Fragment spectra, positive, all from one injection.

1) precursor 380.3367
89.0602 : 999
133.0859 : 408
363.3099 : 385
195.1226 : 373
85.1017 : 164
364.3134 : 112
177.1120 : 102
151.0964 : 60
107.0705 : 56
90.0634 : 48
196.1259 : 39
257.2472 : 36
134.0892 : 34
[M+NH4]+ of C20H42O5; probably 3,6,9,12-Tetraoxatetracosan-1-ol, CCCCCCCCCCCCOCCOCCOCCOCCO or a near isomer. Likely class: Organooxygen compounds. Retention time: 5.6 min.
Candidates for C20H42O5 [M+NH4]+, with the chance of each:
  3,6,9,12-Tetraoxatetracosan-1-ol, CCCCCCCCCCCCOCCOCCOCCOCCO 82%
  2-[2-[2-[2-(3-methylundecoxy)ethoxy]ethoxy]ethoxy]ethanol, CCCCCCCCC(C)CCOCCOCCOCCOCCO 6%
  not listed 12%
Peak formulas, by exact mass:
  363.3099 C20H43O5+ loss of NH3
  195.1226 C8H19O5+
  151.0964 C6H15O4+
  107.0705 C4H11O3+
  85.1017 C6H13+

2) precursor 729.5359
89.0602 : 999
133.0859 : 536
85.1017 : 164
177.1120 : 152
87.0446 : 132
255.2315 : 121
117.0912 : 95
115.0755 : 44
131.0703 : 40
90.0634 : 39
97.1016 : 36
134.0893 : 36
Ion formula probably C37H77O13+. This ion alone may not settle the call. Retention time: 5.6 min.
Peak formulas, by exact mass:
  255.2315 C16H31O2+
  177.1120 C8H17O4+
  133.0859 C6H13O3+
  131.0703 C6H11O3+
  117.0912 C6H13O2+
  115.0755 C6H11O2+
  89.0602 C4H9O2+
  87.0446 C4H7O2+
  85.1017 C6H13+

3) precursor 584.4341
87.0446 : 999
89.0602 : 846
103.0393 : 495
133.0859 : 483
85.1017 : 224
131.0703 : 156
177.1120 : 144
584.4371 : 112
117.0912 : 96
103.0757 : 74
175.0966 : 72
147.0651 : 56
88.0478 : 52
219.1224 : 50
[M+NH4]+ of C29H58O10; a weak lead is CCCCCCCCCCCCCOCCOCCOCCOCCOCCOCCOCCOCC(=O)O or something close to it. Likely class: Carboxylic acids and derivatives. Retention time: 5.6 min.
Candidates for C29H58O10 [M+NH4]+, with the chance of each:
  CCCCCCCCCCCCCOCCOCCOCCOCCOCCOCCOCCOCC(=O)O 41%
  not listed 59%
Peak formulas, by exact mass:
  584.4371 precursor
  219.1224 C10H19O5+
  177.1120 C8H17O4+
  175.0966 C8H15O4+
  147.0651 C6H11O4+
  133.0859 C6H13O3+
  131.0703 C6H11O3+
  117.0912 C6H13O2+
  103.0757 C5H11O2+
  103.0393 C4H7O3+
  89.0602 C4H9O2+
  87.0446 C4H7O2+
  85.1017 C6H13+

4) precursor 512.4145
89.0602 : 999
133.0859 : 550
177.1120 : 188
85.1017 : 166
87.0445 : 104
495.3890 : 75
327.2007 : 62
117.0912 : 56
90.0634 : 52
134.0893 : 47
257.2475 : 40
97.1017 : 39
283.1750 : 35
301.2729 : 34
[M+NH4]+ of C26H54O8; a weak lead is Dodecylheptaglycol, CCCCCCCCCCCCOCCOCCOCCOCCOCCOCCOCCO or something close to it. Likely class: Organooxygen compounds. Retention time: 5.6 min.
Candidates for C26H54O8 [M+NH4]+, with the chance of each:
  Dodecylheptaglycol, CCCCCCCCCCCCOCCOCCOCCOCCOCCOCCOCCO 69%
  not listed 31%
Peak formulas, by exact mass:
  495.3890 C26H55O8+ loss of NH3
  327.2007 C14H31O8+
  257.2475 C16H33O2+
  177.1120 C8H17O4+
  133.0859 C6H13O3+
  117.0912 C6H13O2+
  89.0602 C4H9O2+
  87.0445 C4H7O2+
  85.1017 C6H13+

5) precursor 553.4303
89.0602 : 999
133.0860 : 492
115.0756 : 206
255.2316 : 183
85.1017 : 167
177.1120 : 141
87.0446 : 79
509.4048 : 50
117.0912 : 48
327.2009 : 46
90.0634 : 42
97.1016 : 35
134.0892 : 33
Likely formula C29H60O9 ([M+H]+, ion C29H61O9+). Likely class: Organooxygen compounds. Retention time: 5.7 min.
Candidates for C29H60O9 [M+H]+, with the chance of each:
  CCCCCCCCCCCCCOCCOCCOCCOCCOCCOCCOCCOCCO 28%
  not listed 72%
Peak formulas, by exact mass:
  509.4048 C27H57O8+ loss of C2H4O
  327.2009 C14H31O8+
  255.2316 C16H31O2+
  177.1120 C8H17O4+
  133.0860 C6H13O3+
  117.0912 C6H13O2+
  115.0756 C6H11O2+
  89.0602 C4H9O2+
  87.0446 C4H7O2+
  85.1017 C6H13+

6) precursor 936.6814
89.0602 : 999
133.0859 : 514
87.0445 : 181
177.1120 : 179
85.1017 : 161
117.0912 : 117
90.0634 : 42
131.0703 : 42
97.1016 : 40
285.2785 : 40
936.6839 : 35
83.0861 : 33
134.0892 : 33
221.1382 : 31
[M+NH4]+ of C46H94O17; a weak lead is CCCCCCCCCCCCCCOCCOCCOCCOCCOCCOCCOCCOCCOCCOCCOCCOCCOCCOCCOCCOCCO or something close to it. Likely class: Organooxygen compounds. Retention time: 5.7 min.
Candidates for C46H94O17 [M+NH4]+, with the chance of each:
  CCCCCCCCCCCCCCOCCOCCOCCOCCOCCOCCOCCOCCOCCOCCOCCOCCOCCOCCOCCOCCO 41%
  not listed 59%
Peak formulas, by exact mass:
  936.6839 precursor
  177.1120 C8H17O4+
  133.0859 C6H13O3+
  131.0703 C6H11O3+
  117.0912 C6H13O2+
  97.1016 C7H13+
  89.0602 C4H9O2+
  87.0445 C4H7O2+
  85.1017 C6H13+

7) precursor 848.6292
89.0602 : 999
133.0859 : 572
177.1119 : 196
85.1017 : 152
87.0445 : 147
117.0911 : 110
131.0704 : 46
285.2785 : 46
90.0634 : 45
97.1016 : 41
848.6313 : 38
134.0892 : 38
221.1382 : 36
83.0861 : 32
Likely formula C42H86O15 ([M+NH4]+, ion C42H90NO15+). Likely class: Organooxygen compounds. Retention time: 5.7 min.
Candidates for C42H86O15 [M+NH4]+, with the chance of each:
  CCCCCCCCCCCCCCOCCOCCOCCOCCOCCOCCOCCOCCOCCOCCOCCOCCOCCOCCO 47%
  not listed 53%
Peak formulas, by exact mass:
  848.6313 precursor
  285.2785 C18H37O2+
  177.1119 C8H17O4+
  133.0859 C6H13O3+
  131.0704 C6H11O3+
  117.0911 C6H13O2+
  97.1016 C7H13+
  89.0602 C4H9O2+
  87.0445 C4H7O2+
  85.1017 C6H13+

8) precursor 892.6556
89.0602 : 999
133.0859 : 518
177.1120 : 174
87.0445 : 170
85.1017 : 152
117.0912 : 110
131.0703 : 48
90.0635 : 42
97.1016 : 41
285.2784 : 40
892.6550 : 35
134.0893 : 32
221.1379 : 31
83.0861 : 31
[M+NH4]+ of C44H90O16; a weak lead is CCCCCCCCCCCCCCOCCOCCOCCOCCOCCOCCOCCOCCOCCOCCOCCOCCOCCOCCOCCO or something close to it. Retention time: 5.7 min.
Candidates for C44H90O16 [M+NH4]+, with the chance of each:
  CCCCCCCCCCCCCCOCCOCCOCCOCCOCCOCCOCCOCCOCCOCCOCCOCCOCCOCCOCCO 33%
  not listed 67%
Peak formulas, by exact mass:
  892.6550 precursor
  285.2784 C18H37O2+
  177.1120 C8H17O4+
  133.0859 C6H13O3+
  131.0703 C6H11O3+
  117.0912 C6H13O2+
  97.1016 C7H13+
  89.0602 C4H9O2+
  87.0445 C4H7O2+
  85.1017 C6H13+

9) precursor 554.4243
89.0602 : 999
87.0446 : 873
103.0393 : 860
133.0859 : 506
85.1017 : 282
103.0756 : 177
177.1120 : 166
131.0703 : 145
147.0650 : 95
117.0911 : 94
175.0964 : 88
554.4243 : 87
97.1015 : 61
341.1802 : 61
Likely formula C28H56O9 ([M+NH4]+, ion C28H60NO9+). Retention time: 5.7 min.
Candidates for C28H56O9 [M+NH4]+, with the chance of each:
  CCCCCCCCCCCCCCOCCOCCOCCOCCOCCOCCOCC(=O)O 36%
  CCCCCCCCCCCCC(C)OCCOCCOCCOCCOCCOCCOCC(=O)O 10%
  not listed 54%
Peak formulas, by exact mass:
  554.4243 precursor
  341.1802 C14H29O9+
  177.1120 C8H17O4+
  175.0964 C8H15O4+
  147.0650 C6H11O4+
  133.0859 C6H13O3+
  131.0703 C6H11O3+
  117.0911 C6H13O2+
  103.0756 C5H11O2+
  103.0393 C4H7O3+
  97.1015 C7H13+
  89.0602 C4H9O2+
  87.0446 C4H7O2+
  85.1017 C6H13+

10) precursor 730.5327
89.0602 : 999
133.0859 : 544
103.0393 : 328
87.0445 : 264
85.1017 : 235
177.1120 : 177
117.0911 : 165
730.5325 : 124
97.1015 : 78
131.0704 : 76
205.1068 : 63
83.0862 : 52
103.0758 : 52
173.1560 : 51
[M+NH4]+ of C36H72O13; a weak lead is CCCCCCCCCCCCCCOCCOCCOCCOCCOCCOCCOCCOCCOCCOCCOCC(=O)O or something close to it. Retention time: 5.7 min.
Candidates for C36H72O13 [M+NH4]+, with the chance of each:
  CCCCCCCCCCCCCCOCCOCCOCCOCCOCCOCCOCCOCCOCCOCCOCC(=O)O 38%
  not listed 62%
Peak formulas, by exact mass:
  730.5325 precursor
  205.1068 C9H17O5+
  177.1120 C8H17O4+
  133.0859 C6H13O3+
  131.0704 C6H11O3+
  117.0911 C6H13O2+
  103.0758 C5H11O2+
  103.0393 C4H7O3+
  97.1015 C7H13+
  89.0602 C4H9O2+
  87.0445 C4H7O2+
  85.1017 C6H13+
  83.0862 C6H11+

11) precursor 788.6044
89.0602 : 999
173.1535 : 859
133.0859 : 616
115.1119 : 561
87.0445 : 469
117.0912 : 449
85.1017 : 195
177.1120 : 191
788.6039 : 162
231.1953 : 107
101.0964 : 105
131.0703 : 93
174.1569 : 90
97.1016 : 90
Likely formula C40H82O13 ([M+NH4]+, ion C40H86NO13+). This scan alone may not settle the call. Retention time: 5.7 min.
Candidates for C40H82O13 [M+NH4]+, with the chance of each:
  CCCCOCC(C)OCC(C)OCC(C)OCC(C)OCC(C)OCC(C)OCC(C)OCC(C)OCC(C)OCC(C)OCC(C)OCC(C)O 35%
  CCCCOC(C)COC(C)COC(C)COC(C)COC(C)COC(C)COC(C)COC(C)COC(C)COC(C)COC(C)COC(C)CO 11%
  not listed 54%
Peak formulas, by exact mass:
  788.6039 precursor
  231.1953 C13H27O3+
  177.1120 C8H17O4+
  173.1535 C10H21O2+
  133.0859 C6H13O3+
  131.0703 C6H11O3+
  117.0912 C6H13O2+
  115.1119 C7H15O+
  101.0964 C6H13O+
  97.1016 C7H13+
  89.0602 C4H9O2+
  87.0445 C4H7O2+
  85.1017 C6H13+

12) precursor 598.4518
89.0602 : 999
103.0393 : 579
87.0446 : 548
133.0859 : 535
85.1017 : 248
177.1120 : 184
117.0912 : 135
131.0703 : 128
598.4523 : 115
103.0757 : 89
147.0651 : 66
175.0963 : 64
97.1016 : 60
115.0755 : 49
[M+NH4]+ of C30H60O10; a weak lead is CCCCCCCCCCCCCCOCCOCCOCCOCCOCCOCCOCCOCC(=O)O or something close to it. Retention time: 5.7 min.
Candidates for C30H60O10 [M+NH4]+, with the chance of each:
  CCCCCCCCCCCCCCOCCOCCOCCOCCOCCOCCOCCOCC(=O)O 62%
  not listed 38%
Peak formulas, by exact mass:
  598.4523 precursor
  177.1120 C8H17O4+
  175.0963 C8H15O4+
  147.0651 C6H11O4+
  133.0859 C6H13O3+
  131.0703 C6H11O3+
  117.0912 C6H13O2+
  115.0755 C6H11O2+
  103.0757 C5H11O2+
  103.0393 C4H7O3+
  97.1016 C7H13+
  89.0602 C4H9O2+
  87.0446 C4H7O2+
  85.1017 C6H13+

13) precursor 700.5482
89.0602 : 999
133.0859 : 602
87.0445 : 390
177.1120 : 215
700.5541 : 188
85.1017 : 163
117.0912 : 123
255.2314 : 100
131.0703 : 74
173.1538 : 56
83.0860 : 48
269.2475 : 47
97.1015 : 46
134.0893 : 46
Low-mass fragments fit 173.1538 C10H21O2+, 133.0859 C6H13O3+, 131.0703 C6H11O3+, 117.0912 C6H13O2+, 89.0602 C4H9O2+, 87.0445 C4H7O2+, 85.1017 C6H13+. Commonly read as 133.0859 (polyethylene glycol unit), 89.0602 (polyethylene glycol unit), though other structures fit. Retention time: 5.8 min.

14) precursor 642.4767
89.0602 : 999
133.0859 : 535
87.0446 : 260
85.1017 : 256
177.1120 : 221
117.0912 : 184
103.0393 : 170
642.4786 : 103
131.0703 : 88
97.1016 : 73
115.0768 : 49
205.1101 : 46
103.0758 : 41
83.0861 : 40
[M+NH4]+ of C32H64O11; a weak lead is CCCCCCCCCCCCCCOCCOCCOCCOCCOCCOCCOCCOCCOCC(=O)O or something close to it. Likely class: Carboxylic acids and derivatives. Retention time: 5.8 min.
Candidates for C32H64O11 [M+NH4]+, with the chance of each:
  CCCCCCCCCCCCCCOCCOCCOCCOCCOCCOCCOCCOCCOCC(=O)O 58%
  not listed 42%
Peak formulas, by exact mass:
  642.4786 precursor
  177.1120 C8H17O4+
  133.0859 C6H13O3+
  131.0703 C6H11O3+
  117.0912 C6H13O2+
  103.0758 C5H11O2+
  103.0393 C4H7O3+
  97.1016 C7H13+
  89.0602 C4H9O2+
  87.0446 C4H7O2+
  85.1017 C6H13+

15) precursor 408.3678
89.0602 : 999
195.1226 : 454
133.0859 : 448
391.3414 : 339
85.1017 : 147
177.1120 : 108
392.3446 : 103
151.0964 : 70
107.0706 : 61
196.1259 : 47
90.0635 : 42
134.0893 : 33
[M+NH4]+ of C22H46O5; a weak lead is 2-[2-[2-(2-tetradecoxyethoxy)ethoxy]ethoxy]ethanol, CCCCCCCCCCCCCCOCCOCCOCCOCCO or something close to it. Likely class: Organooxygen compounds. Retention time: 5.8 min.
Candidates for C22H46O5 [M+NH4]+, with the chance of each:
  2-[2-[2-(2-tetradecoxyethoxy)ethoxy]ethoxy]ethanol, CCCCCCCCCCCCCCOCCOCCOCCOCCO 69%
  not listed 31%
Peak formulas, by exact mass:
  391.3414 C22H47O5+ loss of NH3
  195.1226 C8H19O5+
  151.0964 C6H15O4+
  107.0706 C4H11O3+
  85.1017 C6H13+

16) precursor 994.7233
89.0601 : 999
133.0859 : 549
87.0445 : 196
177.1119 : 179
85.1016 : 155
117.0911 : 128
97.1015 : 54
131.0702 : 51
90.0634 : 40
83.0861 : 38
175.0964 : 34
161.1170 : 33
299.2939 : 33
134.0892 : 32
Likely formula C49H100O18 ([M+NH4]+, ion C49H104NO18+). Retention time: 5.8 min.
Candidates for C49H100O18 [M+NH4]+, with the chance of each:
  CCCCCCCCCCCCCCCOCCOCCOCCOCCOCCOCCOCCOCCOCCOCCOCCOCCOCCOCCOCCOCCOCCO 44%
  not listed 56%
Peak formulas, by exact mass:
  177.1119 C8H17O4+
  133.0859 C6H13O3+
  131.0702 C6H11O3+
  117.0911 C6H13O2+
  97.1015 C7H13+
  89.0601 C4H9O2+
  87.0445 C4H7O2+
  85.1016 C6H13+

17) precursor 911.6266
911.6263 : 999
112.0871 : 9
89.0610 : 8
Composition C45H92NaO16+; not identified further. This ion alone may not settle the call. Retention time: 5.8 min.

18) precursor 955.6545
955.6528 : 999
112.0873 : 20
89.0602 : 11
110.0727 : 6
Likely formula C47H96O17 ([M+Na]+, ion C47H96NaO17+). Likely class: Organooxygen compounds. This ion alone may not settle the call. Retention time: 5.8 min.
Peak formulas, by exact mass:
  955.6528 precursor
  89.0602 C4H9O2+

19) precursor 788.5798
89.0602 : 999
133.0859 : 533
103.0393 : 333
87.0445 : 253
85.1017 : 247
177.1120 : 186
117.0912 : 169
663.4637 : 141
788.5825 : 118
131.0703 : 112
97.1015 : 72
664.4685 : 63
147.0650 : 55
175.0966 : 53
Low-mass fragments fit 133.0859 C6H13O3+, 131.0703 C6H11O3+, 117.0912 C6H13O2+, 103.0393 C4H7O3+, 97.1015 C7H13+, 89.0602 C4H9O2+, 87.0445 C4H7O2+, 85.1017 C6H13+. Commonly read as 133.0859 (polyethylene glycol unit), 89.0602 (polyethylene glycol unit), though other structures fit. Retention time: 5.8 min.

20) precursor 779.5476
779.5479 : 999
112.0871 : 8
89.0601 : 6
Composition C39H80NaO13+; not identified further. This ion alone may not settle the call. Retention time: 5.8 min.

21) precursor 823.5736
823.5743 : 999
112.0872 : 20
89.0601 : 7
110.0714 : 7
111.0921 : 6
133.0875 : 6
Ion formula probably C41H84NaO14+. This ion alone may not settle the call. Retention time: 5.9 min.

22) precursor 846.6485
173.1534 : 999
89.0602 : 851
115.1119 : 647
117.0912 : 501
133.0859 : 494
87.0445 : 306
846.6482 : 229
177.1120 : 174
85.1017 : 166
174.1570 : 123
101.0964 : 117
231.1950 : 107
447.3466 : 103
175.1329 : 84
Likely formula C43H88O14 ([M+NH4]+, ion C43H92NO14+). Likely class: Organooxygen compounds. Retention time: 5.9 min.
Candidates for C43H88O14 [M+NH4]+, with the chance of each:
  CCCCOC(C)COC(C)COC(C)COC(C)COC(C)COC(C)COC(C)COC(C)COC(C)COC(C)COC(C)COC(C)COC(C)CO 5%
  CCCCOCC(C)OCC(C)OCC(C)OCC(C)OCC(C)OCC(C)OCC(C)OCC(C)OCC(C)OCC(C)OCC(C)OCC(C)OCC(C)O (in silico) 4%
  CCCCOCCCOCCCOCCCOCCCOCCCOCCCOCCCOCCCOCCCOCCCOCCCOCCCOCCCO 3%
  not listed 88%
Peak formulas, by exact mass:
  846.6482 precursor
  447.3466 C28H47O4+
  231.1950 C13H27O3+
  177.1120 C8H17O4+
  175.1329 C9H19O3+
  173.1534 C10H21O2+
  133.0859 C6H13O3+
  117.0912 C6H13O2+
  115.1119 C7H15O+
  101.0964 C6H13O+
  89.0602 C4H9O2+
  87.0445 C4H7O2+
  85.1017 C6H13+

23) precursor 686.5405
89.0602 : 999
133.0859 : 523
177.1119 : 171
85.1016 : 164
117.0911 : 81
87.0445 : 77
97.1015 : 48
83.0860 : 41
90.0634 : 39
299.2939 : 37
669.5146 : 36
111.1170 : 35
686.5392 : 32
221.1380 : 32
[M+NH4]+ of C35H72O11; a weak lead is CCCCCCCCCCCCCCCOCCOCCOCCOCCOCCOCCOCCOCCOCCOCCO or something close to it. Likely class: Organooxygen compounds. Retention time: 5.9 min.
Candidates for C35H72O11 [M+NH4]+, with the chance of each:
  CCCCCCCCCCCCCCCOCCOCCOCCOCCOCCOCCOCCOCCOCCOCCO 40%
  not listed 60%
Peak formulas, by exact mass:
  686.5392 precursor
  177.1119 C8H17O4+
  133.0859 C6H13O3+
  117.0911 C6H13O2+
  97.1015 C7H13+
  89.0602 C4H9O2+
  87.0445 C4H7O2+
  85.1016 C6H13+
  83.0860 C6H11+

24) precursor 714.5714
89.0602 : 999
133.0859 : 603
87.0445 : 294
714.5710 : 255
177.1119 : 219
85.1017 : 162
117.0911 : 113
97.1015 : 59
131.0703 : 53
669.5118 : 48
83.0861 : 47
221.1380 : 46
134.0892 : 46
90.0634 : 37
[M+NH4]+ of C37H76O11; a weak lead is CCCCCCCCCCCCCCCCCOCCOCCOCCOCCOCCOCCOCCOCCOCCOCCO or something close to it. Likely class: Organooxygen compounds. Retention time: 5.9 min.
Peak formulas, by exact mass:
  714.5710 precursor
  131.0703 C6H11O3+
  117.0911 C6H13O2+
  97.1015 C7H13+
  87.0445 C4H7O2+
  85.1017 C6H13+
  83.0861 C6H11+

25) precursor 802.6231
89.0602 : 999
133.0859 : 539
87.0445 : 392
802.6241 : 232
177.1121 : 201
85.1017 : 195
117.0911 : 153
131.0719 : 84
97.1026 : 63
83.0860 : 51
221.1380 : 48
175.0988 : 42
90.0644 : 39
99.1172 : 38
[M+NH4]+ of C41H84O13; a weak lead is CCCCCCCCCCCCCCCCCOCCOCCOCCOCCOCCOCCOCCOCCOCCOCCOCCOCCO or something close to it. Likely class: Organooxygen compounds. Retention time: 5.9 min.
Peak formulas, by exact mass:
  802.6241 precursor
  221.1380 C10H21O5+
  177.1121 C8H17O4+
  133.0859 C6H13O3+
  117.0911 C6H13O2+
  89.0602 C4H9O2+
  87.0445 C4H7O2+
  85.1017 C6H13+
  83.0860 C6H11+

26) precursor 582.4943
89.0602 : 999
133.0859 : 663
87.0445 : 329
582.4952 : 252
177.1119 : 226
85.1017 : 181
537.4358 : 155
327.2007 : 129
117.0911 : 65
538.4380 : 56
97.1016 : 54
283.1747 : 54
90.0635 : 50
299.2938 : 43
Likely formula C31H64O8 ([M+NH4]+, ion C31H68NO8+). Retention time: 5.9 min.
Candidates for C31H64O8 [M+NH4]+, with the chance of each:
  CCCCCCCCCCCCCCCCCOCCOCCOCCOCCOCCOCCOCCO 46%
  not listed 54%
Peak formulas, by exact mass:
  582.4952 precursor
  537.4358 C29H61O8+ loss of C2H7N
  327.2007 C14H31O8+
  299.2938 C19H39O2+
  283.1747 C12H27O7+
  117.0911 C6H13O2+
  97.1016 C7H13+
  87.0445 C4H7O2+
  85.1017 C6H13+

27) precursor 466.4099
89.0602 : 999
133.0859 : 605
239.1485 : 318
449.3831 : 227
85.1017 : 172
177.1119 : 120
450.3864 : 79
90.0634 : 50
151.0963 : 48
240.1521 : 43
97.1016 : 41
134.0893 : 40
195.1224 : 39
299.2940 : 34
[M+NH4]+ of C25H52O6; a weak lead is CCCCCCCCCCCCCCCOCCOCCOCCOCCOCCO or something close to it. Likely class: Organooxygen compounds. Retention time: 5.9 min.
Candidates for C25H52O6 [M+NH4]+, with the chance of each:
  CCCCCCCCCCCCCCCOCCOCCOCCOCCOCCO 54%
  not listed 46%
Peak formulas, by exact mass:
  449.3831 C25H53O6+ loss of NH3
  239.1485 C10H23O6+
  151.0963 C6H15O4+
  97.1016 C7H13+
  85.1017 C6H13+

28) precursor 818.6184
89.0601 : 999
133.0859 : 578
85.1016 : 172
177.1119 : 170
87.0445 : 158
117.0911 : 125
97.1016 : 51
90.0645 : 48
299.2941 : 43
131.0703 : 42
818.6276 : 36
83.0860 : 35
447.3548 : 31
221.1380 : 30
[M+NH4]+ of C41H84O14; a weak lead is CCCCCCCCCCCCCCCOCCOCCOCCOCCOCCOCCOCCOCCOCCOCCOCCOCCOCCO or something close to it. Retention time: 5.9 min.
Candidates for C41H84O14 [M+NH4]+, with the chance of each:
  CCCCCCCCCCCCCCCOCCOCCOCCOCCOCCOCCOCCOCCOCCOCCOCCOCCOCCO 50%
  not listed 50%
Peak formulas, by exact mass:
  818.6276 precursor
  299.2941 C19H39O2+
  177.1119 C8H17O4+
  133.0859 C6H13O3+
  131.0703 C6H11O3+
  117.0911 C6H13O2+
  97.1016 C7H13+
  89.0601 C4H9O2+
  87.0445 C4H7O2+
  85.1016 C6H13+

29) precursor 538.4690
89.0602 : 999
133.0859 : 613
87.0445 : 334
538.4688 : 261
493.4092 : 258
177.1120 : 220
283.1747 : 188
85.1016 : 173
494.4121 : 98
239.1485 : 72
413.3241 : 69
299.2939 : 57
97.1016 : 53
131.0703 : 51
Ion formula probably C29H64NO7+. This spectrum alone may not be enough to confirm it. Retention time: 5.9 min.
Candidates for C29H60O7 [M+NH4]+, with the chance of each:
  CCCCCCCCCCCCCCOCC(C)OCC(C)OCC(C)OCCOCCOCCO 22%
  not listed 78%
Peak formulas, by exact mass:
  538.4688 precursor
  493.4092 C27H57O7+ loss of C2H7N
  283.1747 C12H27O7+
  239.1485 C10H23O6+
  131.0703 C6H11O3+
  97.1016 C7H13+
  87.0445 C4H7O2+
  85.1016 C6H13+

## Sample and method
Source given for the study: drinking fountain
MS platform: Q Exactive
Preparation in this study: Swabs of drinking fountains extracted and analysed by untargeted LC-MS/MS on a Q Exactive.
Setting: public drinking fountain
Material: drinking fountain swab
Title: Wide MS Course Human Habitat Group 5
Keywords: Metabolomics, Meta-metabolimcs
Repository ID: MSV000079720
